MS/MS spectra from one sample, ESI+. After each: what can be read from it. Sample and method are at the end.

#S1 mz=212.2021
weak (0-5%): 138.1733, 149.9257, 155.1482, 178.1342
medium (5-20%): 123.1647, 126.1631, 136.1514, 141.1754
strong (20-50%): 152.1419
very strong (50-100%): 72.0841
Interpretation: The ion is C13H26NO+. A better scan would help confirm this. Some main peaks are unassigned, so the spectrum may be mixed. It comes off at 26.2 min.

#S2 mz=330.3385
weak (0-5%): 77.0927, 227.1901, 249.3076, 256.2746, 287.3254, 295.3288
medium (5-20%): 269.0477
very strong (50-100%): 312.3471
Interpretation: Best ion formula, uncertain: C20H44NO2+. Some main peaks are unassigned, so the spectrum may be mixed. It comes off at 26.0 min.

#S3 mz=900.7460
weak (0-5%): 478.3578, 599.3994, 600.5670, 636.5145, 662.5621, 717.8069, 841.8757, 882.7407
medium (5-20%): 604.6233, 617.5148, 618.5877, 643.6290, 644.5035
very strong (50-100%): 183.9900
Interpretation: Best ion formula, uncertain: C52H103NO8P+. A better scan would help confirm this. Some main peaks are unassigned, so the spectrum may be mixed. It comes off at 25.9 min.

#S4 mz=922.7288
weak (0-5%): 265.2542
medium (5-20%): 467.2556 [C23H41NaO6P+], 922.7284 [C52H102NNaO8P+ precursor]
strong (20-50%): 717.6793, 863.6546 [C49H93NaO8P+ loss of C3H9N]
very strong (50-100%): 146.9826 [C2H5NaO4P+], 739.6614 [C47H88NaO4+ loss of C5H14NO4P]
Interpretation: Likely the lipid PC 44:1 (C52H102NO8P, [M+Na]+). This ion alone may not settle the call. Estimated probability 0.76. It comes off at 26.0 min.

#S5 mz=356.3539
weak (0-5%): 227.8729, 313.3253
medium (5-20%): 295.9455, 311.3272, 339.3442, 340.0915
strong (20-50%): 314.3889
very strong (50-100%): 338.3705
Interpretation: Best ion formula, uncertain: C22H46NO2+. Some main peaks are unassigned, so the spectrum may be mixed. It comes off at 25.8 min.

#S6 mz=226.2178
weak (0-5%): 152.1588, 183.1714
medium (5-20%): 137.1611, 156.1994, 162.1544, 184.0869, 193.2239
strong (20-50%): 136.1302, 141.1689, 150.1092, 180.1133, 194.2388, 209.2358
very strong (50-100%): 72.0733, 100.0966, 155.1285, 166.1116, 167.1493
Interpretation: Best ion formula, uncertain: C14H28NO+. A better scan would help confirm this. Some main peaks are unassigned, so the spectrum may be mixed. It comes off at 26.3 min.

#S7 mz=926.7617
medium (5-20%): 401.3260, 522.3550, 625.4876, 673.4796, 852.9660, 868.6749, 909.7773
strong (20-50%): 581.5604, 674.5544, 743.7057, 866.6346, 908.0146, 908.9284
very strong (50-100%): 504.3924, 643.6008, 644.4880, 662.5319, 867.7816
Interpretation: Best ion formula, uncertain: C54H105NO8P+. This ion alone may not settle the call. It comes off at 25.9 min.

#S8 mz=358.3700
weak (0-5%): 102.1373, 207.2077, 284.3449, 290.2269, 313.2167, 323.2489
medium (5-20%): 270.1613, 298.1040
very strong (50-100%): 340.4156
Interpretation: Best ion formula, uncertain: C22H48NO2+. Some main peaks are unassigned, so the spectrum may be mixed. It comes off at 25.6 min.

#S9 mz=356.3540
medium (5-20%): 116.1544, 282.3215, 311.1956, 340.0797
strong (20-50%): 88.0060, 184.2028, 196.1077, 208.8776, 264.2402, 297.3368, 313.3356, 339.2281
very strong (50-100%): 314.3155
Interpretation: Best ion formula, uncertain: C22H46NO2+. It comes off at 25.5 min.

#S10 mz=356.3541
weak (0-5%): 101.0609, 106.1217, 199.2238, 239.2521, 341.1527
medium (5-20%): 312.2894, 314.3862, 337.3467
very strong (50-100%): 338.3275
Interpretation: The ion is C22H46NO2+. Some main peaks are unassigned, so the spectrum may be mixed. It comes off at 26.2 min.

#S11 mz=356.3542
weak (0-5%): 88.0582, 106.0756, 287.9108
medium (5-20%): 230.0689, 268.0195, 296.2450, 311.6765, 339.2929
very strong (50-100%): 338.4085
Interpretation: The ion is C22H46NO2+. Some main peaks are unassigned, so the spectrum may be mixed. It comes off at 26.3 min.

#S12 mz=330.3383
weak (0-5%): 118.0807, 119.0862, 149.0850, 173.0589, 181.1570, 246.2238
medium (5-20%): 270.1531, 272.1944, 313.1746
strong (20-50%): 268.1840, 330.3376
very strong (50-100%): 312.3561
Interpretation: Best ion formula, uncertain: C20H44NO2+. Some main peaks are unassigned, so the spectrum may be mixed. It comes off at 26.3 min.

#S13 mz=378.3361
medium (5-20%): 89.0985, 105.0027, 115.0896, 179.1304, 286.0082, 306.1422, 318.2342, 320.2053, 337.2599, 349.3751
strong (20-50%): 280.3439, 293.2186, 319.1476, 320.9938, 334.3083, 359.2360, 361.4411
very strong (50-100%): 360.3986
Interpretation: The ion is C22H45NNaO2+. This ion alone may not settle the call. Some main peaks are unassigned, so the spectrum may be mixed. It comes off at 26.2 min.

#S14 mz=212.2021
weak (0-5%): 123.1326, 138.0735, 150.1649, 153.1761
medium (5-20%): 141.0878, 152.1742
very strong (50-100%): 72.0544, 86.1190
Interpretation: Best ion formula, uncertain: C13H26NO+. Some main peaks are unassigned, so the spectrum may be mixed. It comes off at 25.6 min.

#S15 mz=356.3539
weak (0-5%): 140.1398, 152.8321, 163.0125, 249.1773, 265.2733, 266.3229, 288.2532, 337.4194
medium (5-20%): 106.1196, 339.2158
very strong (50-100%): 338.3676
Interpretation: The ion is C22H46NO2+. A better scan would help confirm this. Some main peaks are unassigned, so the spectrum may be mixed. It comes off at 26.0 min.

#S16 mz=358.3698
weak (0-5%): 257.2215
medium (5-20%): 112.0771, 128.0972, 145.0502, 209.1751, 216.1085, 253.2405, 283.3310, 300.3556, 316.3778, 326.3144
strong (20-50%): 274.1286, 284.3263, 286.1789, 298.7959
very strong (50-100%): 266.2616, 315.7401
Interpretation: Best ion formula, uncertain: C22H48NO2+. It comes off at 26.2 min.

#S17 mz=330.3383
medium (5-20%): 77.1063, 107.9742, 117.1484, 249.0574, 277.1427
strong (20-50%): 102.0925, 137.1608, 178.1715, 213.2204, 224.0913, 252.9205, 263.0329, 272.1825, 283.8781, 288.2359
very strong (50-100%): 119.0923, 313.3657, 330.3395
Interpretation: Best ion formula, uncertain: C20H44NO2+. Some main peaks are unassigned, so the spectrum may be mixed. It comes off at 25.7 min.

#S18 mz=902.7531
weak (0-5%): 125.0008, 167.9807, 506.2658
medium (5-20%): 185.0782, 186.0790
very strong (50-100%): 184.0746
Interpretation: A weak lead: PC 44:1, C52H102NO8P, [M+H]+. The selected precursor is its M+2 isotope peak. Estimated probability 0.66. It comes off at 26.0 min.

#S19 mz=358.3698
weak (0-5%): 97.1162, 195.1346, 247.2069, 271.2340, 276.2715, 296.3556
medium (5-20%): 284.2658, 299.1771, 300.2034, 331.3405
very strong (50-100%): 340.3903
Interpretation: Best ion formula, uncertain: C22H48NO2+. It comes off at 25.9 min.

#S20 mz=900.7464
weak (0-5%): 504.3542, 522.3799, 615.5920, 616.6196, 617.5443, 618.6495, 644.6423, 841.6667
medium (5-20%): 636.5574
very strong (50-100%): 184.0253 [C7H6NO5+]
Interpretation: Lipid PC 44:1 (C52H102NO8P, [M+H]+); chains and positions are not fixed. A better scan would help confirm this. Estimated probability 0.91. It comes off at 26.0 min.

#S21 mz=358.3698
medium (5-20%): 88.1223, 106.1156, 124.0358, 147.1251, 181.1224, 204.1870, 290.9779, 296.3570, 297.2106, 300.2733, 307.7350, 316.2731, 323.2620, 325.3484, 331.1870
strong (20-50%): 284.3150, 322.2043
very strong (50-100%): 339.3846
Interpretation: Best ion formula, uncertain: C22H48NO2+. It comes off at 25.7 min.

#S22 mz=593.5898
medium (5-20%): 111.1174 [C8H15+], 113.1331 [C8H17+], 123.1175 [C9H15+], 127.1487 [C9H19+], 137.1337 [C10H17+], 141.1652 [C10H21+], 239.2384 [C16H31O+], 295.3032, 309.3288, 325.3141, 327.3384, 353.3432 [C23H45O2+]
strong (20-50%): 95.0861 [C7H11+], 97.1017 [C7H13+], 99.1173 [C7H15+], 109.1018 [C8H13+], 310.3123
very strong (50-100%): 593.5868 [C39H77O3+ precursor]
Interpretation: Best ion formula, uncertain: C39H77O3+. This ion alone may not settle the call. Estimated probability 0.63. It comes off at 26.1 min.

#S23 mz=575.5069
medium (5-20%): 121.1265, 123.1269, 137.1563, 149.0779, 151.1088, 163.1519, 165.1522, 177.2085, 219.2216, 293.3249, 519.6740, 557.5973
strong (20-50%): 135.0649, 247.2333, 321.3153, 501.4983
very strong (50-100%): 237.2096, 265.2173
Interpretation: Best ion formula, uncertain: C37H67O4+. A better scan would help confirm this. It comes off at 25.6 min.

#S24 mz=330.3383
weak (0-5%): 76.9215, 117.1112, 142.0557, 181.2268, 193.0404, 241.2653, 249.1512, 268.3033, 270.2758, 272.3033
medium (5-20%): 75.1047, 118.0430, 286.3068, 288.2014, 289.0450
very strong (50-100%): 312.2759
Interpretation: Best ion formula, uncertain: C20H44NO2+. Some main peaks are unassigned, so the spectrum may be mixed. It comes off at 26.1 min.

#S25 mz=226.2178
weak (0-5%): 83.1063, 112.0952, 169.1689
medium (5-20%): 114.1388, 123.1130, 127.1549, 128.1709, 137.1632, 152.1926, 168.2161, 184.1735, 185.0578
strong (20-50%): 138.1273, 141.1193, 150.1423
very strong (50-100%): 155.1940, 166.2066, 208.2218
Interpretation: Best ion formula, uncertain: C14H28NO+. A better scan would help confirm this. Some main peaks are unassigned, so the spectrum may be mixed. It comes off at 26.1 min.

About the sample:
Organism or sample type: Homo sapiens
Acquired on: LTQ Orbitrap Velos
Time: 48 h
Material: cells
Strain: HEK293T
Study: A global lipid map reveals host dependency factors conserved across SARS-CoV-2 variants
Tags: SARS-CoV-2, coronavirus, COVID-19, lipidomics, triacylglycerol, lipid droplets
